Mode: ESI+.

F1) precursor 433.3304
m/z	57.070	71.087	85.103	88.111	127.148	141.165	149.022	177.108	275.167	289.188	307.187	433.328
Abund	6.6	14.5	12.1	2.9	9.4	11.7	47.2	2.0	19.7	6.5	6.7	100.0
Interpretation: The ion is C27H45O4+. A better scan would help confirm this. tR 5.2 min.

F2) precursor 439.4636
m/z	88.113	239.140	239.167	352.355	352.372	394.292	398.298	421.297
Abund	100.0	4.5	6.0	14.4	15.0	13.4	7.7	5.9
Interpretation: The ion is C28H59N2O+. A better scan would help confirm this. tR 5.2 min.

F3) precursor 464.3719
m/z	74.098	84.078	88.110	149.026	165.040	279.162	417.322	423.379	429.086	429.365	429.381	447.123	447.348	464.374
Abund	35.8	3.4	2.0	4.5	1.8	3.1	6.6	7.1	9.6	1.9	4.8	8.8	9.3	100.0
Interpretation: Tentative composition C28H50NO4+. Another ion of the same compound would help confirm this. tR 5.2 min.

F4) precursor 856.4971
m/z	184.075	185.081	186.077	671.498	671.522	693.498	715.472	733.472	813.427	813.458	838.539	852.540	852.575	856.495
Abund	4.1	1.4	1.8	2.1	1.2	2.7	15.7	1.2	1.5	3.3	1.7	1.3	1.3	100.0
ann	C12H10NO+	-	C8H12NO4+	C38H72O7P+	C42H71O6+	-	-	-	-	C42H70O13P+ (C2H5N lost)	-	-	-	precursor
Interpretation: Tentative composition C44H75NO13P+. tR 5.3 min.

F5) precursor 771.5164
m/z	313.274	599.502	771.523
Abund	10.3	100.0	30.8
ann	C19H37O3+	C39H67O4+	precursor
Interpretation: Ion C42H76O10P+, likely [M+H]+ of C42H75O10P; structure open. Likely class: Glycerophospholipids. tR 5.3 min.

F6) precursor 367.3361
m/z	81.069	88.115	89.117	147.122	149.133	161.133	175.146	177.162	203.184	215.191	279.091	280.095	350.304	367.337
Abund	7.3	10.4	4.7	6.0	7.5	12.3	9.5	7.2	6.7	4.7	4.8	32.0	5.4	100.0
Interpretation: Tentative composition C27H43+. A better scan would help confirm this. tR 5.3 min.

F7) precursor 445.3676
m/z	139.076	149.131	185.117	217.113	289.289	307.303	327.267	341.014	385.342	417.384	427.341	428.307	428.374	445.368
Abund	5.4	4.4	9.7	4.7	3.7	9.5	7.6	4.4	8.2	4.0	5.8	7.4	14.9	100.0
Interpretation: Tentative composition C29H49O3+. tR 5.4 min.

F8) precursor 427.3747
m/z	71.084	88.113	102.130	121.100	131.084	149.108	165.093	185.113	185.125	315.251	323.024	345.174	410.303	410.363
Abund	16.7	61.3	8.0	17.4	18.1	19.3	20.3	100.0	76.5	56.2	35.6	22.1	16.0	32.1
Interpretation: The ion is C26H51O4+. A better scan would help confirm this. tR 5.4 min.

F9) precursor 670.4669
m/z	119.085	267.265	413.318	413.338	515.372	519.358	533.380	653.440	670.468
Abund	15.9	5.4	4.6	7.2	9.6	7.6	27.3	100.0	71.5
ann	C9H11+	-	-	-	C32H51O5+	-	-	C40H61O7+ (NH3 lost)	precursor
Interpretation: Ion C40H64NO7+, likely [M+NH4]+ of C40H60O7; structure open. tR 5.4 min.
Structure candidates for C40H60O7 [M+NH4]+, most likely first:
- CCCCCCCCCCCCCCCCCC(=O)OCC(O)C1OC(c2ccc(C)cc2)OC2COC(c3ccc(C)cc3)OC21: 0.30
- CCCCCCCCCCCCCCCCCC(=O)OCC(O)C1OC(c2ccc(C)c(C)c2)OC2COC(c3ccccc3)OC21 (in silico): 0.03
- CCCCCCCCCCCCCCCC(=O)OCC(O)C1OC(c2ccc(CC)cc2)OC2COC(c3ccc(CC)cc3)OC21 (in silico): 0.03
- not listed: 0.64

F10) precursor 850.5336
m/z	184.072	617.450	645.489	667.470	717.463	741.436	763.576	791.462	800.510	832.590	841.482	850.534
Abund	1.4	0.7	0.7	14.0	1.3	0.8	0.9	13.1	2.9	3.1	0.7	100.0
ann	-	-	C43H65O4+	-	-	-	-	C45H69NaO8P+ (C3H9N lost)	-	-	-	precursor
Interpretation: Ion C48H78NNaO8P+, likely [M+Na]+ of C48H78NO8P; structure open. Likely class: Glycerophospholipids. tR 5.5 min.

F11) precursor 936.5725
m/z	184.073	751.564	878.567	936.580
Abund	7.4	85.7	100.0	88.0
ann	C5H15NO4P+	-	C52H81NO8P+ (C2H2O2 lost)	precursor
Interpretation: Probably PS 48:12, C54H82NO10P, as [M+H]+. tR 5.5 min.

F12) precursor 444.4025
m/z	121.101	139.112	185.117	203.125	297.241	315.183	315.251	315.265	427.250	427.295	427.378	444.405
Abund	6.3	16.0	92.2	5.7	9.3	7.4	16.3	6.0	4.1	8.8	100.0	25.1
ann	C9H13+	C9H15O+	C10H17O3+	-	-	-	-	-	-	-	C26H51O4+ (NH3 lost)	precursor
Interpretation: Ion C26H54NO4+, likely [M+NH4]+ of C26H50O4; structure open. Likely class: Fatty Acyls. A better scan would help confirm this. tR 5.5 min.
Structure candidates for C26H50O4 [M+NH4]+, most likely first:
- Dioctyl sebacate, CCCCCCCCOC(=O)CCCCCCCCC(=O)OCCCCCCCC: 0.29
- bis(6-methylheptyl) decanedioate, CC(C)CCCCCOC(=O)CCCCCCCCC(=O)OCCCCCC(C)C: 0.06
- not listed: 0.65

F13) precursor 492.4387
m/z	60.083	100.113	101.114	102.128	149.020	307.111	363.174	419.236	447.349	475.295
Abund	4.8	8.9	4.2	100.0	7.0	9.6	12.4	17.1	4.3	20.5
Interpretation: Tentative composition C31H58NO3+. A better scan would help confirm this. tR 5.5 min.

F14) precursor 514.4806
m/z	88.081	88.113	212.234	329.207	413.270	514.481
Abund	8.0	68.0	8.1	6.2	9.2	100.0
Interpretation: Formula candidates: C31H64NO4+ 0.31. By mass alone: 88.113 C5H14N+. tR 5.5 min.

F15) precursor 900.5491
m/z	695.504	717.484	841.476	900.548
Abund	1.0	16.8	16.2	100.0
ann	-	-	C49H71NaO8P+ (C3H9N lost)	precursor
Interpretation: Probably PC 44:12, C52H80NO8P, as [M+Na]+. Another ion of the same compound would help confirm this. tR 5.5 min.

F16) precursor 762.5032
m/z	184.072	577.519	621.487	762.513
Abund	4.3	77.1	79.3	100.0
ann	C5H15NO4P+	C37H69O4+	C41H65O4+	precursor
Interpretation: Tentative composition C43H73NO8P+. Likely class: Glycerophospholipids. tR 5.6 min.

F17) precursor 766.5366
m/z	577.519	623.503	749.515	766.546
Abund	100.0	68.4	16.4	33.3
ann	C37H69O4+	-	C43H74O8P+ (NH3 lost)	precursor
Interpretation: Tentative composition C43H77NO8P+. tR 5.6 min.

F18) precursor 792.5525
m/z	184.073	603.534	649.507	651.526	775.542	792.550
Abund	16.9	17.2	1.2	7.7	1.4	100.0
ann	C5H15NO4P+	C39H71O4+	-	-	-	precursor
Interpretation: Tentative composition C45H79NO8P+. tR 5.9 min.

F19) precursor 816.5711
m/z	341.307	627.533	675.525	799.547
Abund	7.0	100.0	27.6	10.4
ann	C21H41O3+	C41H71O4+	-	C44H80O10P+ (NH3 lost)
Interpretation: Tentative composition C44H83NO10P+. Likely class: Glycerophospholipids. tR 5.9 min.

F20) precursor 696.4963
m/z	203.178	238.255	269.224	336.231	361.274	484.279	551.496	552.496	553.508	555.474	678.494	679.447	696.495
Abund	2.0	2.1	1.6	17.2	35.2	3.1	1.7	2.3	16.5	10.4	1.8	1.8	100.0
ann	C15H23+	-	-	-	C23H37O3+	-	-	C34H66NO4+	-	-	-	-	precursor
Interpretation: Tentatively the lipid PE O-34:5 (C39H70NO7P, [M+H]+). tR 6.1 min.

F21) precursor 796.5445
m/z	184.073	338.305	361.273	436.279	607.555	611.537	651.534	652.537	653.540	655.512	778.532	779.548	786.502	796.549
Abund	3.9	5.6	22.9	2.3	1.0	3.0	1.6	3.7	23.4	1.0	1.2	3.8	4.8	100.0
ann	C5H15NO4P+	C21H40NO2+	C23H37O3+	-	-	C41H71O3+	-	-	-	-	-	C44H78NO8P+•	-	precursor
Interpretation: Tentatively the lipid PS O-38:5 (C44H78NO9P, [M+H]+). tR 6.2 min.

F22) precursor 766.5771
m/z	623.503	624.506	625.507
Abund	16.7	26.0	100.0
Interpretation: Tentative composition C44H81NO7P+. Likely class: Glycerophospholipids. tR 6.2 min.

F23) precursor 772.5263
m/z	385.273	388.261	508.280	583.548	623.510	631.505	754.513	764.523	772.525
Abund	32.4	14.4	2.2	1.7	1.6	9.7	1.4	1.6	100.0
ann	-	C20H39NO4P+	C27H43NO6P+	C40H71O2+	-	-	C45H73NO6P+ (H2O lost)	-	precursor
Interpretation: Probably PE O-40:9, C45H74NO7P, as [M+H]+. tR 6.2 min.

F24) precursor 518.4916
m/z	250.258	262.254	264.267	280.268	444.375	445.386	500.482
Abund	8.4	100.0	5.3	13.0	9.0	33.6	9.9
ann	-	C18H32N+	C18H34N+	-	-	-	C34H62NO+ (H2O lost)
Interpretation: Ion C34H64NO2+, likely [M+H-H2O]+ of C34H65NO3; structure open. A better scan would help confirm this. tR 6.3 min.

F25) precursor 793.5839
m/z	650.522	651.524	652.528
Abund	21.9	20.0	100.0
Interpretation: Tentatively the lipid SM 40:6;O3 (C45H81N2O7P, [M+H]+). tR 6.4 min.

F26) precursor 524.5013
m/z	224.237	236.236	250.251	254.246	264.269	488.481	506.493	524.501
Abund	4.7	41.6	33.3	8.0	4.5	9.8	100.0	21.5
ann	C15H30N+	C16H30N+	-	-	C18H34N+	C33H62NO+ (2 H2O lost)	C33H64NO2+ (H2O lost)	precursor
Interpretation: Tentatively the lipid Cer 33:1;O2 (C33H65NO3, [M+H]+). tR 6.5 min.

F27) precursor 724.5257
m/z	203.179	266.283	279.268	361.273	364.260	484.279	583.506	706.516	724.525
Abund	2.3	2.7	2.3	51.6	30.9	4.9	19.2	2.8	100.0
ann	C15H23+	C18H36N+	C19H35O+	C23H37O3+	C18H39NO4P+	-	C39H67O3+	C41H73NO6P+ (H2O lost)	precursor
Interpretation: Tentatively the lipid PE O-36:5 (C41H74NO7P, [M+H]+). tR 6.5 min.

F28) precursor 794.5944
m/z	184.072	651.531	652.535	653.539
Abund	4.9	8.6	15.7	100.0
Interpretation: Tentative composition C46H83NO7P+. The selected precursor is its M+2 isotope peak. tR 6.7 min.

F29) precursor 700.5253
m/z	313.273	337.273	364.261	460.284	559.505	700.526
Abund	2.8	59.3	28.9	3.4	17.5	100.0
ann	C19H37O3+	C21H37O3+	C18H39NO4P+	C23H43NO6P+	C37H67O3+	precursor
Interpretation: Tentatively the lipid PE O-34:3 (C39H74NO7P, [M+H]+). tR 6.7 min.

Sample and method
Organism or sample type: Mus musculus
Sample: enos background: +/+; material: retina; genotype: db/db; health: diabetic
Project: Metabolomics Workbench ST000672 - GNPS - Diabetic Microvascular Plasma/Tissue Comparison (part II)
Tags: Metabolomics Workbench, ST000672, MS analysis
